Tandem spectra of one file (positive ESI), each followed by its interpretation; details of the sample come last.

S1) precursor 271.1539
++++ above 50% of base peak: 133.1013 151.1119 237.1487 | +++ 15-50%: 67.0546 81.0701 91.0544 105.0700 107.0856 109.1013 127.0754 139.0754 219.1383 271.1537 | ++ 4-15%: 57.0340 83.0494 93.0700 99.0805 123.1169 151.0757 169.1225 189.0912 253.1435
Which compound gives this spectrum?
Best ion formula, uncertain: C14H23O5+. This scan alone may not settle the call. RT 155 s.
Fragment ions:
  271.1537: C14H23O5+ (precursor)
  253.1435: C14H21O4+ loss of H2O
  189.0912: C12H13O2+ loss of C2H10O3
  169.1225: C10H17O2+
  151.1119: C10H15O+
  151.0757: C9H11O2+
  139.0754: C8H11O2+
  133.1013: C10H13+
  127.0754: C7H11O2+
  123.1169: C9H15+
  109.1013: C8H13+
  107.0856: C8H11+
  105.0700: C8H9+
  99.0805: C6H11O+
  93.0700: C7H9+
  91.0544: C7H7+
  83.0494: C5H7O+
  81.0701: C6H9+
  67.0546: C5H7+
  57.0340: C3H5O+

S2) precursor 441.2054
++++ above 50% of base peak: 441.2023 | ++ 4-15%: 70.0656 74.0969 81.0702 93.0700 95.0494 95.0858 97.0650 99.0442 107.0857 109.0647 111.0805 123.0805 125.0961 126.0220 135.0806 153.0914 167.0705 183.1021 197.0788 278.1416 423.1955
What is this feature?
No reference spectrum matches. Candidate ion formulas, none certain: C21H33N2O6S+, score 0.26; C23H30N4O3P+, score 0.08. Losses from the precursor: H2O to 423.1955. Small ions: 107.0857 C8H11+, 97.0650 C6H9O+, 95.0858 C7H11+, 95.0494 C6H7O+, 93.0700 C7H9+, 81.0702 C6H9+, 74.0969 C4H12N+, 70.0656 C4H8N+. Commonly read as 70.0656 (proline immonium), though other structures fit. RT 156 s.

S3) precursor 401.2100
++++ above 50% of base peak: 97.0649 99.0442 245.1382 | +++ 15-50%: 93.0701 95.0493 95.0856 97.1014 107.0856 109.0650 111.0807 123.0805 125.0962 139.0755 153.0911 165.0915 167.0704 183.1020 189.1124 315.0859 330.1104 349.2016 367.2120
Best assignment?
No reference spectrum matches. No confident formula. Small ions: 109.0650 C7H9O+, 107.0856 C8H11+, 97.1014 C7H13+, 95.0856 C7H11+, 93.0701 C7H9+. RT 157 s.

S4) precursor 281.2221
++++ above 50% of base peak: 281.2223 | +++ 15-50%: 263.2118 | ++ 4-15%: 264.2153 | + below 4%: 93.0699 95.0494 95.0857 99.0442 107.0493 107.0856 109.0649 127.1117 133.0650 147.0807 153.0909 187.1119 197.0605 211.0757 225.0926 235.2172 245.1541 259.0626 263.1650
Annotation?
Ion C16H29N2O2+, likely [M+H]+ of C16H28N2O2; structure open. RT 157 s.
Fragment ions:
  281.2223: C16H29N2O2+ (precursor)
  263.2118: C16H27N2O+ loss of H2O
  235.2172: C15H27N2+ loss of CH2O2
  133.0650: C9H9O+
  127.1117: C8H15O+
  107.0493: C7H7O+

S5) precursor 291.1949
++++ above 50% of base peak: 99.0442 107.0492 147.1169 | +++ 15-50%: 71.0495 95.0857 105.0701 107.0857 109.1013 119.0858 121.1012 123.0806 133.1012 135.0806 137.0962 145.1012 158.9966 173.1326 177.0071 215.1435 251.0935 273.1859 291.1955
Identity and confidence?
Ion C18H27O3+, likely [M+H]+ of C18H26O3; structure open. RT 158 s.
Fragment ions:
  291.1955: C18H27O3+ (precursor)
  273.1859: C18H25O2+ loss of H2O
  215.1435: C15H19O+ loss of C3H8O2
  173.1326: C13H17+
  147.1169: C11H15+
  145.1012: C11H13+
  137.0962: C9H13O+
  135.0806: C9H11O+
  133.1012: C10H13+
  123.0806: C8H11O+
  121.1012: C9H13+
  119.0858: C9H11+
  109.1013: C8H13+
  107.0857: C8H11+
  107.0492: C7H7O+
  105.0701: C8H9+
  99.0442: C5H7O2+
  95.0857: C7H11+
  71.0495: C4H7O+

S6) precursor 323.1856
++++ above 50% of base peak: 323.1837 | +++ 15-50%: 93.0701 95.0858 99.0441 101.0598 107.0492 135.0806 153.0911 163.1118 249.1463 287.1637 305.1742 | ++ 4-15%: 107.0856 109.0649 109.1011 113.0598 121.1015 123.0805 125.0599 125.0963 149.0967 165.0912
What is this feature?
Composition C18H27O5+; not identified further. This scan alone may not settle the call. RT 158 s.
Fragment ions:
  323.1837: C18H27O5+ (precursor)
  305.1742: C18H25O4+ loss of H2O
  287.1637: C18H23O3+ loss of 2 H2O
  165.0912: C10H13O2+
  163.1118: C11H15O+
  153.0911: C9H13O2+
  149.0967: C10H13O+
  135.0806: C9H11O+
  125.0963: C8H13O+
  125.0599: C7H9O2+
  123.0805: C8H11O+
  121.1015: C9H13+
  113.0598: C6H9O2+
  109.1011: C8H13+
  109.0649: C7H9O+
  107.0856: C8H11+
  107.0492: C7H7O+
  101.0598: C5H9O2+
  99.0441: C5H7O2+
  95.0858: C7H11+
  93.0701: C7H9+

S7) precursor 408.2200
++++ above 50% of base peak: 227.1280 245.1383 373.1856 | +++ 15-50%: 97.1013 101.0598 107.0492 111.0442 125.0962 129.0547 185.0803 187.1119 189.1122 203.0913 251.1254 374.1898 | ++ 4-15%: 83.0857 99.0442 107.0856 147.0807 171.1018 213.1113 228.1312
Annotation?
Best ion formula, uncertain: C18H34NO9+. RT 159 s.
Fragment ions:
  373.1856: C18H29O8+ loss of H2O + NH3
  245.1383: C12H21O5+
  227.1280: C12H19O4+
  213.1113: C11H17O4+
  203.0913: C9H15O5+
  189.1122: C9H17O4+
  187.1119: C13H15O+
  185.0803: C9H13O4+
  171.1018: C9H15O3+
  147.0807: C10H11O+
  129.0547: C6H9O3+
  125.0962: C8H13O+
  111.0442: C6H7O2+
  107.0856: C8H11+
  107.0492: C7H7O+
  101.0598: C5H9O2+
  99.0442: C5H7O2+
  97.1013: C7H13+
  83.0857: C6H11+

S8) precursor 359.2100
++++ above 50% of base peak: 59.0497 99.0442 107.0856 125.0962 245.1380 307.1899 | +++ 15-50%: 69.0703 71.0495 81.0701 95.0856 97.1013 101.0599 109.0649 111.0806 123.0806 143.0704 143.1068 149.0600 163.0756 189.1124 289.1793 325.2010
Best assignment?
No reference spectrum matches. No confident formula. Small ions: 107.0856 C8H11+, 97.1013 C7H13+, 95.0856 C7H11+, 81.0701 C6H9+, 71.0495 C4H7O+, 69.0703 C5H9+, 59.0497 C3H7O+. RT 160 s.

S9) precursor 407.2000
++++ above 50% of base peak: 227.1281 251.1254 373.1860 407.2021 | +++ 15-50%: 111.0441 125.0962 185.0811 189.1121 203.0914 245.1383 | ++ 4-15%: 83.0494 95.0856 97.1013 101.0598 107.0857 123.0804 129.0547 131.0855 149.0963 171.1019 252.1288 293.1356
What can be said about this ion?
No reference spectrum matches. No confident formula. Small ions: 131.0855 C10H11+, 107.0857 C8H11+, 97.1013 C7H13+, 95.0856 C7H11+, 83.0494 C5H7O+. RT 160 s.

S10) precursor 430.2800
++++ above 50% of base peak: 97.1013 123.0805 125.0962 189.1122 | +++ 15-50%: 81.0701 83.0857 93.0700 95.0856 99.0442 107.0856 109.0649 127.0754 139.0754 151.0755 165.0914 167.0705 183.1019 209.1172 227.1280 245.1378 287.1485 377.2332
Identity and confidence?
Ion C22H40NO7+, likely [M+NH4]+ of C22H36O7; structure open. RT 161 s.
Fragment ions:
  377.2332: C22H33O5+ loss of 2 H2O + NH3
  287.1485: C14H23O6+
  245.1378: C12H21O5+
  227.1280: C12H19O4+
  209.1172: C12H17O3+
  189.1122: C9H17O4+
  183.1019: C10H15O3+
  167.0705: C9H11O3+
  165.0914: C10H13O2+
  151.0755: C9H11O2+
  139.0754: C8H11O2+
  127.0754: C7H11O2+
  125.0962: C8H13O+
  123.0805: C8H11O+
  109.0649: C7H9O+
  107.0856: C8H11+
  99.0442: C5H7O2+
  97.1013: C7H13+
  95.0856: C7H11+
  93.0700: C7H9+
  83.0857: C6H11+
  81.0701: C6H9+

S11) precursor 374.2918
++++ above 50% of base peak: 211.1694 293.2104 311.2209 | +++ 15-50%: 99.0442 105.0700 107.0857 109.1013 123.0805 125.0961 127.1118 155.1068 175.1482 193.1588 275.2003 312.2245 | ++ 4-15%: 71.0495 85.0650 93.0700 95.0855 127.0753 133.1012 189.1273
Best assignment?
Best ion formula, uncertain: C20H40NO5+. This scan alone may not settle the call. RT 161 s.
Fragment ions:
  311.2209: C18H31O4+ loss of C2H9NO
  293.2104: C18H29O3+ loss of C2H11NO2
  275.2003: C18H27O2+ loss of C2H13NO3
  211.1694: C13H23O2+
  193.1588: C13H21O+
  189.1273: C13H17O+
  175.1482: C13H19+
  155.1068: C9H15O2+
  133.1012: C10H13+
  127.1118: C8H15O+
  127.0753: C7H11O2+
  125.0961: C8H13O+
  123.0805: C8H11O+
  109.1013: C8H13+
  107.0857: C8H11+
  105.0700: C8H9+
  99.0442: C5H7O2+
  95.0855: C7H11+
  93.0700: C7H9+
  85.0650: C5H9O+
  71.0495: C4H7O+

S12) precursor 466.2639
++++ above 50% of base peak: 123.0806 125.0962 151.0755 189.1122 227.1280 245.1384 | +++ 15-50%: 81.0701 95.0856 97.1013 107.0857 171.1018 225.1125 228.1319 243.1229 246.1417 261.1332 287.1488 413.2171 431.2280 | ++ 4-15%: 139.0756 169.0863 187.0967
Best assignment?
Best ion formula, uncertain: C21H40NO10+. RT 161 s.
Fragment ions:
  431.2280: C21H35O9+ loss of H2O + NH3
  413.2171: C21H33O8+ loss of 2 H2O + NH3
  287.1488: C14H23O6+
  261.1332: C12H21O6+
  245.1384: C12H21O5+
  243.1229: C12H19O5+
  227.1280: C12H19O4+
  225.1125: C12H17O4+
  189.1122: C9H17O4+
  187.0967: C9H15O4+
  171.1018: C9H15O3+
  169.0863: C9H13O3+
  151.0755: C9H11O2+
  139.0756: C8H11O2+
  125.0962: C8H13O+
  123.0806: C8H11O+
  107.0857: C8H11+
  97.1013: C7H13+
  95.0856: C7H11+
  81.0701: C6H9+

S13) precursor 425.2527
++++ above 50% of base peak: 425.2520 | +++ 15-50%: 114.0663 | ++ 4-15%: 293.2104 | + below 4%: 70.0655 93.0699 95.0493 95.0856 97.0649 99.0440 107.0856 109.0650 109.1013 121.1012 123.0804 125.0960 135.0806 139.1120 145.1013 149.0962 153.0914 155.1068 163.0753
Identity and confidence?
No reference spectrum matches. No confident formula. Losses from the precursor: C5H8O4 to 293.2104. Small ions: 145.1013 C11H13+, 139.1120 C9H15O+, 121.1012 C9H13+, 109.1013 C8H13+, 109.0650 C7H9O+, 107.0856 C8H11+, 95.0856 C7H11+, 93.0699 C7H9+, 70.0655 C4H8N+. RT 162 s.

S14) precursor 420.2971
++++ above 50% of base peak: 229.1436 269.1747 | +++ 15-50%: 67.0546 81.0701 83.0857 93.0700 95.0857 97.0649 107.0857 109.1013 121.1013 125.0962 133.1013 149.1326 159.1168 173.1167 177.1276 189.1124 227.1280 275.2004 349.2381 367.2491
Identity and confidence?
Ion C21H42NO7+, likely [M+NH4]+ of C21H38O7; structure open. This scan alone may not settle the call. RT 162 s.
Fragment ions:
  367.2491: C21H35O5+ loss of 2 H2O + NH3
  349.2381: C21H33O4+ loss of H9NO3
  275.2004: C18H27O2+
  229.1436: C12H21O4+
  227.1280: C12H19O4+
  189.1124: C9H17O4+
  177.1276: C12H17O+
  173.1167: C9H17O3+
  159.1168: C12H15+
  149.1326: C11H17+
  133.1013: C10H13+
  125.0962: C8H13O+
  121.1013: C9H13+
  109.1013: C8H13+
  107.0857: C8H11+
  97.0649: C6H9O+
  95.0857: C7H11+
  93.0700: C7H9+
  83.0857: C6H11+
  81.0701: C6H9+
  67.0546: C5H7+

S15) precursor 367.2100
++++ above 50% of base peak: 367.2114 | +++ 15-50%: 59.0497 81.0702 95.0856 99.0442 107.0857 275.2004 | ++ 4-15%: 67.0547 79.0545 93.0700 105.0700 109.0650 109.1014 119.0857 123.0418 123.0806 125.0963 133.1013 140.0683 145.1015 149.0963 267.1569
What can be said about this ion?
Best ion formula, uncertain: C20H31O6+. This scan alone may not settle the call. RT 163 s.
Fragment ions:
  367.2114: C20H31O6+ (precursor)
  275.2004: C18H27O2+ loss of C2H4O4
  149.0963: C10H13O+
  145.1015: C11H13+
  133.1013: C10H13+
  125.0963: C8H13O+
  123.0806: C8H11O+
  119.0857: C9H11+
  109.1014: C8H13+
  109.0650: C7H9O+
  107.0857: C8H11+
  105.0700: C8H9+
  99.0442: C5H7O2+
  95.0856: C7H11+
  93.0700: C7H9+
  81.0702: C6H9+
  79.0545: C6H7+
  67.0547: C5H7+
  59.0497: C3H7O+

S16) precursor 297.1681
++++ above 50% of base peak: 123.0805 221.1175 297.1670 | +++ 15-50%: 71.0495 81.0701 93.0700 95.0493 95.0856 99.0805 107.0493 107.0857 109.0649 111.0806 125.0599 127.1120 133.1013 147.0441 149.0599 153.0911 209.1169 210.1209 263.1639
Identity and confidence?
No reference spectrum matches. No confident formula. Small ions: 133.1013 C10H13+, 107.0857 C8H11+, 95.0856 C7H11+, 93.0700 C7H9+, 81.0701 C6H9+, 71.0495 C4H7O+. RT 163 s.

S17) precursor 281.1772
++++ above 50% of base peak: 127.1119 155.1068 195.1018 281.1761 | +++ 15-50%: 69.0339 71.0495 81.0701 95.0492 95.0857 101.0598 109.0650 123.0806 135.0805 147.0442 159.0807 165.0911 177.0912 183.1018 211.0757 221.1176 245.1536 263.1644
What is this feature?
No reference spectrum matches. No confident formula. Small ions: 95.0857 C7H11+, 81.0701 C6H9+, 71.0495 C4H7O+, 69.0339 C4H5O+. RT 163 s.

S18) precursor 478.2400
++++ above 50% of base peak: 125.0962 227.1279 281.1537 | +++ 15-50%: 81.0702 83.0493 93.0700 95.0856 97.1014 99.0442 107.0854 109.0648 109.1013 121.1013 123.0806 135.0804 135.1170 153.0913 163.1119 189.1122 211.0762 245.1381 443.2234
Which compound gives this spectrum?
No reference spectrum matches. Candidate ion formulas, none certain: C20H36N3O10+, score 0.11. Small ions: 135.1170 C10H15+, 121.1013 C9H13+, 109.1013 C8H13+, 107.0854 C8H11+, 97.1014 C7H13+, 95.0856 C7H11+, 93.0700 C7H9+, 81.0702 C6H9+. RT 164 s.

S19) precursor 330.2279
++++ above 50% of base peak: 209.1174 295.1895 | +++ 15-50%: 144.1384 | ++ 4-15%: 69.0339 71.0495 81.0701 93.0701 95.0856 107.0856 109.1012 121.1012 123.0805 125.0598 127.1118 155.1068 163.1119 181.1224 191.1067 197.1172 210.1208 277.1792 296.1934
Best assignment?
Composition C17H32NO5+; not identified further. RT 165 s.
Fragment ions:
  295.1895: C17H27O4+ loss of H2O + NH3
  277.1792: C17H25O3+ loss of 2 H2O + NH3
  197.1172: C11H17O3+
  181.1224: C11H17O2+
  163.1119: C11H15O+
  155.1068: C9H15O2+
  127.1118: C8H15O+
  125.0598: C7H9O2+
  123.0805: C8H11O+
  121.1012: C9H13+
  109.1012: C8H13+
  107.0856: C8H11+
  95.0856: C7H11+
  93.0701: C7H9+
  81.0701: C6H9+
  71.0495: C4H7O+
  69.0339: C4H5O+

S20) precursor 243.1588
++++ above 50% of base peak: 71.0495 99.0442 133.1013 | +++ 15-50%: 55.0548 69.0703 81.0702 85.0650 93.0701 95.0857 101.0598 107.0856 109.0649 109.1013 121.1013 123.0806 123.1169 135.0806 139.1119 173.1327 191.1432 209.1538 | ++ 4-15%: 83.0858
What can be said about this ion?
Ion C13H23O4+, likely [M+H]+ of C13H22O4; structure open. RT 165 s.
Fragment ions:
  139.1119: C9H15O+
  133.1013: C10H13+
  123.1169: C9H15+
  123.0806: C8H11O+
  121.1013: C9H13+
  109.1013: C8H13+
  109.0649: C7H9O+
  107.0856: C8H11+
  101.0598: C5H9O2+
  99.0442: C5H7O2+
  95.0857: C7H11+
  93.0701: C7H9+
  85.0650: C5H9O+
  83.0858: C6H11+
  81.0702: C6H9+
  71.0495: C4H7O+
  69.0703: C5H9+
  55.0548: C4H7+

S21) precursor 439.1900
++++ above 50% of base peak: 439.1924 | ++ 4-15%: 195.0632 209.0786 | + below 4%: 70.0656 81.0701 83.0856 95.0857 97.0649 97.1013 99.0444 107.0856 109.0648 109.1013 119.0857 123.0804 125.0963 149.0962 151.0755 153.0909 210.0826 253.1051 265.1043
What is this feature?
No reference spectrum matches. No confident formula. Small ions: 119.0857 C9H11+, 109.1013 C8H13+, 107.0856 C8H11+, 99.0444 C5H7O2+, 97.1013 C7H13+, 95.0857 C7H11+, 83.0856 C6H11+, 81.0701 C6H9+, 70.0656 C4H8N+. Commonly read as 70.0656 (proline immonium), though other structures fit. RT 165 s.

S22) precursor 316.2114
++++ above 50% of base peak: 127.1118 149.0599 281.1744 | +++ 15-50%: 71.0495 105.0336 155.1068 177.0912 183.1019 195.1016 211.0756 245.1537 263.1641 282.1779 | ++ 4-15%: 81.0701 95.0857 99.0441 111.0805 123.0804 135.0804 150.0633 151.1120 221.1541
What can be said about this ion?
Ion C16H30NO5+, likely [M+NH4]+ of C16H26O5; structure open. RT 166 s.
Fragment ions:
  281.1744: C16H25O4+ loss of H2O + NH3
  263.1641: C16H23O3+ loss of 2 H2O + NH3
  245.1537: C16H21O2+ loss of H9NO3
  221.1541: C14H21O2+ loss of C2H9NO3
  183.1019: C10H15O3+
  155.1068: C9H15O2+
  151.1120: C10H15O+
  149.0599: C9H9O2+
  135.0804: C9H11O+
  127.1118: C8H15O+
  123.0804: C8H11O+
  111.0805: C7H11O+
  105.0336: C7H5O+
  99.0441: C5H7O2+
  95.0857: C7H11+
  81.0701: C6H9+
  71.0495: C4H7O+

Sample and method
Species: Homo sapiens
MS platform: Q Exactive
Method: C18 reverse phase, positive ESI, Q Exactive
Extract: ethanol-water (9:1)
Time: day 7
Material: feces
MassIVE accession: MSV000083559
